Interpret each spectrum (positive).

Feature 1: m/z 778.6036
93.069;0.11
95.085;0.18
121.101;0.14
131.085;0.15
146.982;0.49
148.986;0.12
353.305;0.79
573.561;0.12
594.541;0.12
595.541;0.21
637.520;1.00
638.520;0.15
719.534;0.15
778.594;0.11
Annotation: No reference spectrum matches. Formula: undetermined. Fragments with one fitting formula: 131.085 C10H11+, 121.101 C9H13+, 95.085 C7H11+, 93.069 C7H9+. The spectrum may be mixed. It comes off at 710 s. CE 30.

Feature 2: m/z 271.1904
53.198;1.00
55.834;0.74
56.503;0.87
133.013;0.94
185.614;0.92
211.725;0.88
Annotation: Tentative composition C15H27O4+. Another ion of the same compound would help confirm this. Some main peaks are unassigned, so the spectrum may be mixed. The spectrum may be mixed. It comes off at 710 s. CE 30.

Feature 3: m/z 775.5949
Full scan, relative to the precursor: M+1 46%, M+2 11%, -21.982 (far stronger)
86.096;0.20 (C5H12N+)
146.982;1.00
474.297;0.04 (C24H45NO6P+)
570.547;0.33 (C38H70N2O+•)
592.529;0.65 (C37H70NO4+)
593.532;0.05
716.521;0.38 (C39H75NO8P+ (loss of C3H9N))
717.524;0.03
775.594;0.28 (precursor)
Annotation: Tentative composition C42H84N2O8P+. Another ion of the same compound would help confirm this. (p = 0.65). It comes off at 710 s. CE 30.

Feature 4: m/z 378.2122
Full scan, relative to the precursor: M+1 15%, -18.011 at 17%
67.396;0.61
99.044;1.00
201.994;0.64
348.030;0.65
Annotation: Tentative composition C17H32NO8+. A better scan would help confirm this. Some main peaks are unassigned, so the spectrum may be mixed. It comes off at 710 s. CE 30.

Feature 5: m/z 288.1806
50.786;0.35
62.693;0.30
88.076;0.50 (C4H10NO+)
102.388;0.32
106.086;1.00 (C4H12NO2+)
161.041;0.28
Annotation: Tentative composition C14H26NO5+. (p = 0.86) The spectrum may be mixed. It comes off at 710 s. CE 30.

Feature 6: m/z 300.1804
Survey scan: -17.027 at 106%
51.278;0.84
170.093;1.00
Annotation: Tentative composition C15H26NO5+. A better scan would help confirm this. (p = 0.88). It comes off at 710 s. CE 30.

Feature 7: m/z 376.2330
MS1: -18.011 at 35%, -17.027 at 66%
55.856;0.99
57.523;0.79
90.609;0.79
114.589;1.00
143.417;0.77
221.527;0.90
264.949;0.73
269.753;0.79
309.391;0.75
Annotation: Tentative composition C18H34NO7+. A better scan would help confirm this. Some main peaks are unassigned, so the spectrum may be mixed. It comes off at 710 s. CE 30.

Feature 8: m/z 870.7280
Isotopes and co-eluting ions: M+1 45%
184.073;1.00 (C5H15NO4P+)
300.014;0.07
301.013;0.12
302.010;0.06
464.312;0.06 (C23H47NO6P+)
511.388;0.16
665.191;0.03
753.611;0.05
810.519;0.04
Annotation: Tentative composition C51H101NO7P+. A better scan would help confirm this. (p = 0.84). It comes off at 710 s. CE 30.

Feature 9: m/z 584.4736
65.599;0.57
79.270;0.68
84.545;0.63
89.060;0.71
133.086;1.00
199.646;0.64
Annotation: The ion is C30H66NO9+. A better scan would help confirm this. Some main peaks are unassigned, so the spectrum may be mixed. It comes off at 711 s. CE 30.

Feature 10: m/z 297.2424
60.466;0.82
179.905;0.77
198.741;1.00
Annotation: Tentative composition C18H33O3+. A better scan would help confirm this. Some main peaks are unassigned, so the spectrum may be mixed. The spectrum may be mixed. It comes off at 711 s. CE 30.

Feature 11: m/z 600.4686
89.060;1.00 (C4H9O2+)
133.086;0.98 (C6H13O3+)
585.721;0.51
Annotation: Tentatively Polidocanol, CCCCCCCCCCCCOCCOCCOCCOCCOCCOCCOCCOCCOCCO or a related isomer (C30H62O10, [M+NH4]+). (p = 0.67). It comes off at 711 s. CE 30.
Candidates for C30H62O10 [M+NH4]+, with the chance of each: Polidocanol, CCCCCCCCCCCCOCCOCCOCCOCCOCCOCCOCCOCCOCCO: 49% | other: 51%

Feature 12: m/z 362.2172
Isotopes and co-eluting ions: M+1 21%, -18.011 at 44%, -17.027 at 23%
57.821;0.43
70.741;0.47
97.065;0.70 (C6H9O+)
99.044;1.00 (C5H7O2+)
350.108;0.50
Annotation: Tentative composition C17H32NO7+. (p = 0.89). It comes off at 712 s. CE 30.
Candidates for C17H28O7 [M+NH4]+, with the chance of each: [6-oxo-6-(2-prop-2-enoyloxyethoxy)hexyl] 6-hydroxyhexanoate, C=CC(=O)OCCOC(=O)CCCCCOC(=O)CCCCCO: 34% | other: 66%

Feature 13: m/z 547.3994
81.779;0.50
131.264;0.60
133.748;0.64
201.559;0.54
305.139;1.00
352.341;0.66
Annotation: The ion is C33H55O6+. A better scan would help confirm this. Some main peaks are unassigned, so the spectrum may be mixed. It comes off at 712 s. CE 30.

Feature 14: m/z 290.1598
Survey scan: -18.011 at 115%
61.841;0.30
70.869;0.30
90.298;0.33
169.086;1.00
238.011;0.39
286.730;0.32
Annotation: Tentative composition C13H24NO6+. Some main peaks are unassigned, so the spectrum may be mixed. It comes off at 712 s. CE 30.

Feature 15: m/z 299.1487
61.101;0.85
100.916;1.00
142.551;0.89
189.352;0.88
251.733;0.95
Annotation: Tentative composition C15H23O6+. Another ion of the same compound would help confirm this. Some main peaks are unassigned, so the spectrum may be mixed. The spectrum may be mixed. It comes off at 712 s. CE 30.

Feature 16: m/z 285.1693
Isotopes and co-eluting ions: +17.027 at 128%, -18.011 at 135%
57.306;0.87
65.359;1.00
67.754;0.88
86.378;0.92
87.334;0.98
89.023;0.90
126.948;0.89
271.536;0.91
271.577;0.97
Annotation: Tentative composition C15H25O5+. Another ion of the same compound would help confirm this. Some main peaks are unassigned, so the spectrum may be mixed. It comes off at 712 s. CE 30.

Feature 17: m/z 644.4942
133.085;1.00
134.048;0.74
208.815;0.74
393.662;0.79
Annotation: C32H70NO11+; most likely C32H66O11 as [M+NH4]+. No structure assigned. Some main peaks are unassigned, so the spectrum may be mixed. It comes off at 712 s. CE 30.

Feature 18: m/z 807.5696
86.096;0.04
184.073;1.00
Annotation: Tentative composition C44H82NNaO8P+. What was isolated is the M+1 isotope of that ion. (p = 0.84). It comes off at 713 s. CE 30.

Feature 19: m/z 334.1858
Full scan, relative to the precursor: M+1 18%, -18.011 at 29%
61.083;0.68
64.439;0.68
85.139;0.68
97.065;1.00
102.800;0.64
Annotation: The ion is C15H28NO7+. A better scan would help confirm this. Some main peaks are unassigned, so the spectrum may be mixed. It comes off at 713 s. CE 30.

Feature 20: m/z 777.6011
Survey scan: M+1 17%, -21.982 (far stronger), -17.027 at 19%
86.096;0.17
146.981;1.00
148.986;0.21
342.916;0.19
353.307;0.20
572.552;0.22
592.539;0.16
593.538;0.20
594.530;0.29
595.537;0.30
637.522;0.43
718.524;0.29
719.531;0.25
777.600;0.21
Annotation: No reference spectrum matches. Formula: undetermined. Fragments with one fitting formula: 86.096 C5H12N+. Commonly read as 86.096 (leucine or isoleucine immonium), though other structures fit. It comes off at 713 s. CE 30.

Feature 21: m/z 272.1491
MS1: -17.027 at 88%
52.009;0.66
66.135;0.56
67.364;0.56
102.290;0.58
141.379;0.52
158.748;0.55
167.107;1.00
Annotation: Tentative composition C13H22NO5+. A better scan would help confirm this. Some main peaks are unassigned, so the spectrum may be mixed. It comes off at 713 s. CE 30.

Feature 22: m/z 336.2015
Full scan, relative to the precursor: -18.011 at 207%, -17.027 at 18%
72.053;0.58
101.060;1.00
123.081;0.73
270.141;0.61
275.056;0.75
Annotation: The ion is C15H30NO7+. Another ion of the same compound would help confirm this. Some main peaks are unassigned, so the spectrum may be mixed. It comes off at 713 s. CE 30.

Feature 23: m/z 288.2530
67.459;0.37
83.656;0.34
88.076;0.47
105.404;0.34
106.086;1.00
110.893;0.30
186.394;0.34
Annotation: C16H34NO3+; most likely C16H33NO3 as [M+H]+. No structure assigned. Some main peaks are unassigned, so the spectrum may be mixed. The spectrum may be mixed. It comes off at 713 s. CE 30.

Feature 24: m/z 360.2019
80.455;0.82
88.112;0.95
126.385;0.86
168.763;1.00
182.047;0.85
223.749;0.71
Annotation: Tentative composition C17H30NO7+. Another ion of the same compound would help confirm this. Some main peaks are unassigned, so the spectrum may be mixed. It comes off at 713 s. CE 30.

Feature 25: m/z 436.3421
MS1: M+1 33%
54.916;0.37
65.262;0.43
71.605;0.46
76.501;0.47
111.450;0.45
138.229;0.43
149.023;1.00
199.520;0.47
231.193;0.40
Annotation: Tentative composition C26H46NO4+. Some main peaks are unassigned, so the spectrum may be mixed. It comes off at 714 s. CE 30.

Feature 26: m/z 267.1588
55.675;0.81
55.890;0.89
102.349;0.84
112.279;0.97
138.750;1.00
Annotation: Tentative composition C15H23O4+. A better scan would help confirm this. Some main peaks are unassigned, so the spectrum may be mixed. It comes off at 714 s. CE 30.

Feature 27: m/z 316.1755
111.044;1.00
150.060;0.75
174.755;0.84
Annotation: Tentative composition C15H26NO6+. A better scan would help confirm this. Some main peaks are unassigned, so the spectrum may be mixed. The spectrum may be mixed. It comes off at 714 s. CE 30.

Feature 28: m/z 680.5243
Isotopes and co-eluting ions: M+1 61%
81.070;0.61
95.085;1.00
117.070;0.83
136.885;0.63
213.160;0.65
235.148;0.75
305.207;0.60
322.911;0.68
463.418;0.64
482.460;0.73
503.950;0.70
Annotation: The ion is C43H70NO5+. A better scan would help confirm this. It comes off at 714 s. CE 30.

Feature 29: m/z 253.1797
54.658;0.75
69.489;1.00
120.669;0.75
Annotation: Tentative composition C15H25O3+. A better scan would help confirm this. Some main peaks are unassigned, so the spectrum may be mixed. The spectrum may be mixed. It comes off at 714 s. CE 30.

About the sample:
Source: Caenorhabditis elegans
MS platform: Thermo Orbitrap ID-X Tribrid
Material: whole worms (day 1 adults)
Method: positive mode lipidomics, C18
Genotype: osm-8(dr170) mutant
Time: day 1 adult
Medium: NGM plates with OP50, 51 mM NaCl
Sample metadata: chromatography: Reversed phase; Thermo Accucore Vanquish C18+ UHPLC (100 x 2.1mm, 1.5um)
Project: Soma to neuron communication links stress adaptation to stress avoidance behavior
